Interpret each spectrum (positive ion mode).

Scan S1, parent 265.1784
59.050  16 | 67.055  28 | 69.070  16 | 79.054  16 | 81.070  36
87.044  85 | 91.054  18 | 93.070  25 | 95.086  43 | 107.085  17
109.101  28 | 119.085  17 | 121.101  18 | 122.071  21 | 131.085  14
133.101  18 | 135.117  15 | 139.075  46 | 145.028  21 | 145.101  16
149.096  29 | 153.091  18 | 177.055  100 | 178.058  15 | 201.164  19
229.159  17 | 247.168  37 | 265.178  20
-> Best ion formula, uncertain: C16H25O3+. This scan alone may not settle the call. Confidence 0.89. Eluted at 191 s.
Peaks:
  265.178 C16H25O3+ precursor
  247.168 C16H23O2+ loss of H2O
  229.159 C16H21O+ loss of 2 H2O
  201.164 C15H21+ loss of CH2O2 + H2O
  153.091 C9H13O2+
  149.096 C10H13O+
  145.101 C11H13+
  139.075 C8H11O2+
  135.117 C10H15+
  133.101 C10H13+
  131.085 C10H11+
  119.085 C9H11+
  109.101 C8H13+
  107.085 C8H11+
  95.086 C7H11+
  93.070 C7H9+
  91.054 C7H7+
  87.044 C4H7O2+
  81.070 C6H9+
  79.054 C6H7+
  69.070 C5H9+
  67.055 C5H7+
  59.050 C3H7O+
Chance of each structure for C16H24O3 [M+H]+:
  dinor-OPDA, CCC=CCC1C(=O)C=CC1CCCCCC(=O)O 0.07
  something else 0.93

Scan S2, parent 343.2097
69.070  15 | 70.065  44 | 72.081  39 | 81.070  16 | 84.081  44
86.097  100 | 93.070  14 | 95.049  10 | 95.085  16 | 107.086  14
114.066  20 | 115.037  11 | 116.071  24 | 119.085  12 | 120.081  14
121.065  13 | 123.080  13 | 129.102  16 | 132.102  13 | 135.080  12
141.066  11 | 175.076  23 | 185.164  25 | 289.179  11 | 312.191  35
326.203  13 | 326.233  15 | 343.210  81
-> Neutral losses: 3 H2O to 289.179. Low-mass fragments fit 120.081 C8H10N+, 119.085 C9H11+, 116.071 C5H10NO2+, 107.086 C8H11+, 95.085 C7H11+, 93.070 C7H9+, 86.097 C5H12N+, 84.081 C5H10N+, 81.070 C6H9+, 72.081 C4H10N+, 70.065 C4H8N+, 69.070 C5H9+. No formula scored well. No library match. Eluted at 157 s.

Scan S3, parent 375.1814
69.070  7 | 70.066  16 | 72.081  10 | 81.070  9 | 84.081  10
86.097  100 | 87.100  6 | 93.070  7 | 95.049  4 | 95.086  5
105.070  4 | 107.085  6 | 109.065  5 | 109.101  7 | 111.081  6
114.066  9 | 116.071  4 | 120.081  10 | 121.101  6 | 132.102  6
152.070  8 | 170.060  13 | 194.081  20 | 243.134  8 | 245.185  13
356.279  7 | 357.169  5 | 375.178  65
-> Low-mass fragments fit 120.081 C8H10N+, 109.101 C8H13+, 107.085 C8H11+, 95.086 C7H11+, 93.070 C7H9+, 86.097 C5H12N+, 84.081 C5H10N+, 81.070 C6H9+, 72.081 C4H10N+, 70.066 C4H8N+, 69.070 C5H9+. No formula scored well. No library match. Eluted at 168 s.

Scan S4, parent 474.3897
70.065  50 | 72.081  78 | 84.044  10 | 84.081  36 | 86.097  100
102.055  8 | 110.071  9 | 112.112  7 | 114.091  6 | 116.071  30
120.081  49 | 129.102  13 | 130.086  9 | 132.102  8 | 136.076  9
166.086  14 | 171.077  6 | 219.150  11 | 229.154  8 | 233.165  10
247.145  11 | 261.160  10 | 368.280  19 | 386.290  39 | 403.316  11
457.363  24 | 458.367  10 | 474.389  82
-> Best ion formula, uncertain: C25H52N3O5+. Confidence 0.70. Eluted at 159 s.
Peaks:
  474.389 C25H52N3O5+ precursor
  457.363 C25H49N2O5+ loss of NH3
  403.316 C21H43N2O5+ loss of C4H9N
  386.290 C21H40NO5+ loss of C4H12N2
  247.145 C14H19N2O2+
  233.165 C14H21N2O+
  229.154 C11H21N2O3+
  219.150 C13H19N2O+
  171.077 C7H11N2O3+
  166.086 C9H12NO2+
  136.076 C8H10NO+
  132.102 C6H14NO2+
  130.086 C6H12NO2+
  129.102 C6H13N2O+
  120.081 C8H10N+
  116.071 C5H10NO2+
  114.091 C6H12NO+
  112.112 C7H14N+
  110.071 C5H8N3+
  102.055 C4H8NO2+
  86.097 C5H12N+
  84.081 C5H10N+
  84.044 C4H6NO+
  72.081 C4H10N+
  70.065 C4H8N+

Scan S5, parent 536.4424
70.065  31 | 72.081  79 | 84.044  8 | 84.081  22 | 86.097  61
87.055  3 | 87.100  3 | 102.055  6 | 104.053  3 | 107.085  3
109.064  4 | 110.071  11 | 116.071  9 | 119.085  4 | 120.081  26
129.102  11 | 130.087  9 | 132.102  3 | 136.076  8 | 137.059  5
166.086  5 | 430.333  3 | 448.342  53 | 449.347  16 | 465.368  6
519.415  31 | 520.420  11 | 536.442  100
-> Best ion formula, uncertain: C31H58N3O4+. Confidence 0.70. Eluted at 165 s.
Peaks:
  536.442 C31H58N3O4+ precursor
  519.415 C31H55N2O4+ loss of NH3
  465.368 C27H49N2O4+ loss of C4H9N
  448.342 C27H46NO4+ loss of C4H12N2
  166.086 C9H12NO2+
  137.059 C8H9O2+
  136.076 C8H10NO+
  130.087 C6H12NO2+
  129.102 C6H13N2O+
  120.081 C8H10N+
  119.085 C9H11+
  116.071 C5H10NO2+
  110.071 C5H8N3+
  109.064 C7H9O+
  102.055 C4H8NO2+
  86.097 C5H12N+
  84.081 C5H10N+
  84.044 C4H6NO+
  72.081 C4H10N+
  70.065 C4H8N+

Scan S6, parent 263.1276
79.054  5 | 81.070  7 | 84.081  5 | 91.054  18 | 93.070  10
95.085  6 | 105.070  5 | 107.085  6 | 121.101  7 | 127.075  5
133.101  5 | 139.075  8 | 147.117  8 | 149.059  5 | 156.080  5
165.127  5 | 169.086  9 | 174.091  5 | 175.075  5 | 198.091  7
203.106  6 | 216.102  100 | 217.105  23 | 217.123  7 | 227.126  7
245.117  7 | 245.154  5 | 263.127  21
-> Composition C15H19O4+; not identified further. Much of the strong signal is not assigned to this ion. Eluted at 177 s.

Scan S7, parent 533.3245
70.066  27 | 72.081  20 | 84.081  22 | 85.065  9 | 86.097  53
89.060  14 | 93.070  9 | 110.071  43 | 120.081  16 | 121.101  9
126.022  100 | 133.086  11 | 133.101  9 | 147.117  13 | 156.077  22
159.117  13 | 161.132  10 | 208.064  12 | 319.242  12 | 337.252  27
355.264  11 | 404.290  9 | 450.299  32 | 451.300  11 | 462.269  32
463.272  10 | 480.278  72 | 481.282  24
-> [M+NH4]+ of C26H45NO7S; a weak lead is taurohyocholic acid, CC(CCC(=O)NCCS(=O)(=O)O)C1CCC2C3C(O)C(O)C4CC(O)CCC4(C)C3CCC12C or something close to it. Class: Steroids and steroid derivatives. Confidence 0.65. Eluted at 184 s.
Peaks:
  480.278 C26H42NO5S+ loss of 2 H2O + NH3
  462.269 C26H40NO4S+ loss of H9NO3
  208.064 C7H14NO4S+
  161.132 C12H17+
  159.117 C12H15+
  147.117 C11H15+
  133.101 C10H13+
  126.022 C2H8NO3S+
  120.081 C8H10N+
  93.070 C7H9+
  86.097 C5H12N+
  85.065 C5H9O+
  84.081 C5H10N+
  72.081 C4H10N+
  70.066 C4H8N+
Chance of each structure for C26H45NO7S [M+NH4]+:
  taurohyocholic acid, CC(CCC(=O)NCCS(=O)(=O)O)C1CCC2C3C(O)C(O)C4CC(O)CCC4(C)C3CCC12C 0.18
  CC(CCC(=O)NCCS(=O)(=O)O)C1CCC2C3(O)CCC4CC(O)CCC4(C)C3CC(O)C12C 0.09
  something else 0.73

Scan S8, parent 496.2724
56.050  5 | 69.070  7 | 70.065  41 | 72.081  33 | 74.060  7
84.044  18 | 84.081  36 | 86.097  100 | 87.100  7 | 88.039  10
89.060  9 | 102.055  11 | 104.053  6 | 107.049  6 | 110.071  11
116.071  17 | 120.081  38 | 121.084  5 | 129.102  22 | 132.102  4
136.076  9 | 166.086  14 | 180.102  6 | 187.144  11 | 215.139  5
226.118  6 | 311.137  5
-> Low-mass fragments fit 120.081 C8H10N+, 116.071 C5H10NO2+, 102.055 C4H8NO2+, 89.060 C4H9O2+, 88.039 C3H6NO2+, 86.097 C5H12N+, 84.081 C5H10N+, 84.044 C4H6NO+, 74.060 C3H8NO+, 72.081 C4H10N+, 70.065 C4H8N+, 69.070 C5H9+, 56.050 C3H6N+. No formula scored well. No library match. Eluted at 163 s.

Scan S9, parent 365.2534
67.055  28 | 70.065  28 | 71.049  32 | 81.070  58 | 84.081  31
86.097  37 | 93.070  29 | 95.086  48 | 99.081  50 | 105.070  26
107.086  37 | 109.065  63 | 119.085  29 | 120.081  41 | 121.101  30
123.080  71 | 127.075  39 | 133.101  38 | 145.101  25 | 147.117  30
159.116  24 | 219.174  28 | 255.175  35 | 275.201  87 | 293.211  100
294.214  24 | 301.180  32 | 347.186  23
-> Low-mass fragments fit 159.116 C12H15+, 147.117 C11H15+, 145.101 C11H13+, 133.101 C10H13+, 120.081 C8H10N+, 119.085 C9H11+, 107.086 C8H11+, 105.070 C8H9+, 95.086 C7H11+, 93.070 C7H9+, 86.097 C5H12N+, 84.081 C5H10N+, 81.070 C6H9+, 70.065 C4H8N+, 67.055 C5H7+. Formula candidates: C19H33N4O3+ (100% of fragment height). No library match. Eluted at 167 s.

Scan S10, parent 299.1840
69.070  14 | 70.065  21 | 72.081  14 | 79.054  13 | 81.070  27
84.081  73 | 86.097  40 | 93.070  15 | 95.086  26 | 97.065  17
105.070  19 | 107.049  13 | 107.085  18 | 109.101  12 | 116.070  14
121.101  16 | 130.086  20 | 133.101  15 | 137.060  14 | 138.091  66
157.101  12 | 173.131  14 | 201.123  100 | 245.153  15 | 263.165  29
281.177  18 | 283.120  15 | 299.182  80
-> Neutral losses: 3 H2O to 245.153. Low-mass fragments fit 157.101 C12H13+, 133.101 C10H13+, 109.101 C8H13+, 107.085 C8H11+, 105.070 C8H9+, 95.086 C7H11+, 93.070 C7H9+, 86.097 C5H12N+, 84.081 C5H10N+, 81.070 C6H9+, 79.054 C6H7+, 72.081 C4H10N+, 70.065 C4H8N+, 69.070 C5H9+. No formula scored well. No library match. Eluted at 161 s.

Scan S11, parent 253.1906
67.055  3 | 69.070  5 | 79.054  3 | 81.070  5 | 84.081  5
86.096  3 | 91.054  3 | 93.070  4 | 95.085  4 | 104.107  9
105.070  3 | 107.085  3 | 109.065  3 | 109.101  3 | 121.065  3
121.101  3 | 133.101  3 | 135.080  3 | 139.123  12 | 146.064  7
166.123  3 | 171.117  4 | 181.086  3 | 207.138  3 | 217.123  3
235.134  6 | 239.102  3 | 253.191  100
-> Best ion formula, uncertain: C14H25N2O2+. The call may need more than this one scan. Confidence 0.68. Eluted at 161 s.
Peaks:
  253.191 C14H25N2O2+ precursor
  207.138 C13H19O2+ loss of CH6N2
  171.117 C13H15+ loss of CH10N2O2
  166.123 C10H16NO+ loss of C4H9NO
  139.123 C8H15N2+
  135.080 C9H11O+
  133.101 C10H13+
  121.065 C8H9O+
  109.101 C8H13+
  109.065 C7H9O+
  107.085 C8H11+
  105.070 C8H9+
  104.107 C5H14NO+
  95.085 C7H11+
  93.070 C7H9+
  91.054 C7H7+
  86.096 C5H12N+
  84.081 C5H10N+
  81.070 C6H9+
  79.054 C6H7+
  69.070 C5H9+
  67.055 C5H7+

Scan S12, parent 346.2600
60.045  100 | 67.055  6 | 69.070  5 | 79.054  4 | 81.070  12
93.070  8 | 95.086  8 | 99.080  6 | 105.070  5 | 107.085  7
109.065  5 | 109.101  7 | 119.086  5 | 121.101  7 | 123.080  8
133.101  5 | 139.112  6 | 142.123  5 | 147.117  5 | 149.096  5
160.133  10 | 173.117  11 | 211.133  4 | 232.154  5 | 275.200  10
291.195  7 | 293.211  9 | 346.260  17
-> Low-mass fragments fit 133.101 C10H13+, 109.101 C8H13+, 107.085 C8H11+, 95.086 C7H11+, 93.070 C7H9+, 81.070 C6H9+, 67.055 C5H7+, 60.045 C2H6NO+. Formula candidates: C18H36NO5+ (96% of fragment height). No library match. Eluted at 193 s.

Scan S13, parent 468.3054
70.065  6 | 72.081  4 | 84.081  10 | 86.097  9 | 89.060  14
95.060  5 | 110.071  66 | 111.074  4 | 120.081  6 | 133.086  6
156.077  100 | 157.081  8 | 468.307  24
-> Best ion formula, uncertain: C24H42N3O6+. Class: Carboxylic acids and derivatives. This scan alone may not settle the call. Confidence 0.88. Eluted at 175 s.
Peaks:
  468.307 C24H42N3O6+ precursor
  156.077 C6H10N3O2+
  120.081 C8H10N+
  110.071 C5H8N3+
  95.060 C5H7N2+
  86.097 C5H12N+
  84.081 C5H10N+
  70.065 C4H8N+

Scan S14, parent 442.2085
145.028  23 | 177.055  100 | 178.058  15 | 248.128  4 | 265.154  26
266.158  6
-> No formula scored well. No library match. Eluted at 193 s.

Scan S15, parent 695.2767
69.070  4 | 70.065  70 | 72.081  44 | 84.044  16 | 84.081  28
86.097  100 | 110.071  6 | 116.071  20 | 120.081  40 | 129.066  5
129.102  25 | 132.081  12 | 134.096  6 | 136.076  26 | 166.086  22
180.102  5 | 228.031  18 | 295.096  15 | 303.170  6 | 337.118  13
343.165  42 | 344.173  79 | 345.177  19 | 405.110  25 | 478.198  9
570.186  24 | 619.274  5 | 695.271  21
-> Low-mass fragments fit 134.096 C9H12N+, 132.081 C9H10N+, 120.081 C8H10N+, 116.071 C5H10NO2+, 86.097 C5H12N+, 84.081 C5H10N+, 84.044 C4H6NO+, 72.081 C4H10N+, 70.065 C4H8N+. No formula scored well. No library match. Eluted at 172 s.

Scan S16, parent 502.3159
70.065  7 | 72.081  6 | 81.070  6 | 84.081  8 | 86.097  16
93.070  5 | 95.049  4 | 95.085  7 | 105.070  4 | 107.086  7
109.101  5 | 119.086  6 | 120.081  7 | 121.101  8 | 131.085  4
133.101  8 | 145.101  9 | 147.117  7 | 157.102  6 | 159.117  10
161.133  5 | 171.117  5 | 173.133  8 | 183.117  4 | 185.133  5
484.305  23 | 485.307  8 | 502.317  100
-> Best ion formula, uncertain: C29H44NO6+. Confidence 0.55. Eluted at 189 s.
Peaks:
  502.317 C29H44NO6+ precursor
  484.305 C29H42NO5+ loss of H2O
  185.133 C14H17+
  183.117 C14H15+
  173.133 C13H17+
  171.117 C13H15+
  161.133 C12H17+
  159.117 C12H15+
  157.102 C12H13+
  147.117 C11H15+
  145.101 C11H13+
  133.101 C10H13+
  131.085 C10H11+
  120.081 C8H10N+
  119.086 C9H11+
  109.101 C8H13+
  107.086 C8H11+
  105.070 C8H9+
  95.085 C7H11+
  95.049 C6H7O+
  93.070 C7H9+
  86.097 C5H12N+
  84.081 C5H10N+
  81.070 C6H9+
  72.081 C4H10N+
  70.065 C4H8N+

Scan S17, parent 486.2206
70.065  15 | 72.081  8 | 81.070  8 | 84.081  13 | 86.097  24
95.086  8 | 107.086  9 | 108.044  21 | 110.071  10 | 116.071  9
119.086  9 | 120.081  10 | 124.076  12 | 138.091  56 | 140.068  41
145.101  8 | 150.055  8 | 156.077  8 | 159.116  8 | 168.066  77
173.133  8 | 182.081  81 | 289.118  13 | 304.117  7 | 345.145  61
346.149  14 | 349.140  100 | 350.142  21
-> Low-mass fragments fit 173.133 C13H17+, 159.116 C12H15+, 145.101 C11H13+, 120.081 C8H10N+, 119.086 C9H11+, 116.071 C5H10NO2+, 107.086 C8H11+, 95.086 C7H11+, 86.097 C5H12N+, 84.081 C5H10N+, 81.070 C6H9+, 72.081 C4H10N+, 70.065 C4H8N+. No formula scored well. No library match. Eluted at 183 s.

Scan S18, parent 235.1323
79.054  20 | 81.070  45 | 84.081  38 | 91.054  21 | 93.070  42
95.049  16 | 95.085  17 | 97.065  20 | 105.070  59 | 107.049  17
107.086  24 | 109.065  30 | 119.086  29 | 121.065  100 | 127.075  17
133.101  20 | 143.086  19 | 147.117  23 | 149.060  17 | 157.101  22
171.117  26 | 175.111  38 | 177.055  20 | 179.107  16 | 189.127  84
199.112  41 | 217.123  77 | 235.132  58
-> Neutral losses: H2O to 217.123, 2 H2O to 199.112, CH2O2 to 189.127, C2H4O2 to 175.111. Low-mass fragments fit 171.117 C13H15+, 157.101 C12H13+, 147.117 C11H15+, 143.086 C11H11+, 133.101 C10H13+, 119.086 C9H11+, 107.086 C8H11+, 105.070 C8H9+, 95.085 C7H11+, 93.070 C7H9+, 91.054 C7H7+, 84.081 C5H10N+, 81.070 C6H9+, 79.054 C6H7+. No formula scored well. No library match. Eluted at 166 s.

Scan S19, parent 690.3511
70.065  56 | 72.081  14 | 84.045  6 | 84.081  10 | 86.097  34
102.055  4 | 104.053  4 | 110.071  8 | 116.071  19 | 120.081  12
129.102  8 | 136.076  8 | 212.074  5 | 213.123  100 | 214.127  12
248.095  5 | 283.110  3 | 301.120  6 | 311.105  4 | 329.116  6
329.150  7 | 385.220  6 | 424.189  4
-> Best ion formula, uncertain: C29H52N7O10S+. The call may need more than this one scan. Confidence 0.60. Eluted at 158 s.
Peaks:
  213.123 C10H17N2O3+
  136.076 C8H10NO+
  129.102 C6H13N2O+
  120.081 C8H10N+
  116.071 C5H10NO2+
  110.071 C5H8N3+
  104.053 C4H10NS+
  102.055 C4H8NO2+
  86.097 C5H12N+
  84.081 C5H10N+
  84.045 C4H6NO+
  72.081 C4H10N+
  70.065 C4H8N+

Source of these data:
Sample origin: Mus musculus
Instrument: Q Exactive
Study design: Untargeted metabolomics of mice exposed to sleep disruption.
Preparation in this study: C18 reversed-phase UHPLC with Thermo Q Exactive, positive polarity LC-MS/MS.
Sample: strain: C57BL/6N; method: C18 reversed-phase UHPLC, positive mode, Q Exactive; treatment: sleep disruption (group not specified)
Data set: ONR MouseStudy
Tags: Sleep disruption
